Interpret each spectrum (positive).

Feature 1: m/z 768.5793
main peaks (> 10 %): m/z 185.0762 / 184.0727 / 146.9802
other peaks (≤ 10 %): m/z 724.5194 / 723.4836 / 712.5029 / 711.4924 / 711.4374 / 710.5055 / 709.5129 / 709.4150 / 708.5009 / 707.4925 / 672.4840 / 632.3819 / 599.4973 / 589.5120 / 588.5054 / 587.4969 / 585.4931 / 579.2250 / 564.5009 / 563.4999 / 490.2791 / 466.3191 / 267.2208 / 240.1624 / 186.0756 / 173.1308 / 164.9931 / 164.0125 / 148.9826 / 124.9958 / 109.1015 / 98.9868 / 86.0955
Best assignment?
Best ion formula, uncertain: C44H81NO7P+. The selected precursor is its M+2 isotope peak. (p = 0.52). Retention 6.1 min.

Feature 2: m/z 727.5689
main peaks (> 10 %): m/z 668.4975 [C38H71NO6P+ (C3H9N lost)] / 544.5042 [C36H66NO2+ (C5H14NO4P lost)] / 184.0737 [C12H10NO+] / 146.9809
other peaks (≤ 10 %): m/z 727.5707 [C41H80N2O6P+ (precursor)] / 725.5542 / 670.5143 [C38H73NO6P+ (C3H7N lost)] / 670.4734 / 669.4898 [C37H70N2O6P+ (C4H10 lost)] / 669.4084 / 668.4308 / 666.4891 / 606.6147 [C40H80NO2+ (CNO4P lost)] / 548.3192 / 547.3903 / 546.4614 / 545.5093 / 543.4293 / 542.4858 / 524.4719 / 523.4716 / 520.5300 / 367.3188 / 364.2702 / 362.2538 / 284.3020 / 185.0727 / 164.9988 / 138.1331 / 138.0465 / 135.1188 / 126.0537 / 121.1013 / 109.0433 / 87.0433 [C4H7O2+] / 79.0428
Identity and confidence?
A weak lead: SM 36:3;O2, C41H79N2O6P, [M+H]+. This scan alone may not settle the call. (p = 0.67). Retention 6.2 min.

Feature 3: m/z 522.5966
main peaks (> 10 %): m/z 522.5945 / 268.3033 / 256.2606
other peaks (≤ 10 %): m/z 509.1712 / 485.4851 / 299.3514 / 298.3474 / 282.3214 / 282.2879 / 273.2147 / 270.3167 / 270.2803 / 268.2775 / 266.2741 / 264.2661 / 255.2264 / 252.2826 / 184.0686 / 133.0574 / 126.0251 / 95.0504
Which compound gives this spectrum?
Best ion formula, uncertain: C36H76N+. Retention 7.0 min.

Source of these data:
Organism: Mus musculus
Mass spectrometer: impact
Study design: Fecal metabolomics of ApoE knockout mice kept under normal oxygen or hypoxia, with some animals also given antibiotics. The design tests how hypoxia and antibiotic treatment change the fecal metabolome.
Sample metadata: genotype: ApoE knockout; material: feces
Project: ApoE-Knockout Mice Hypoxia Antibiotics
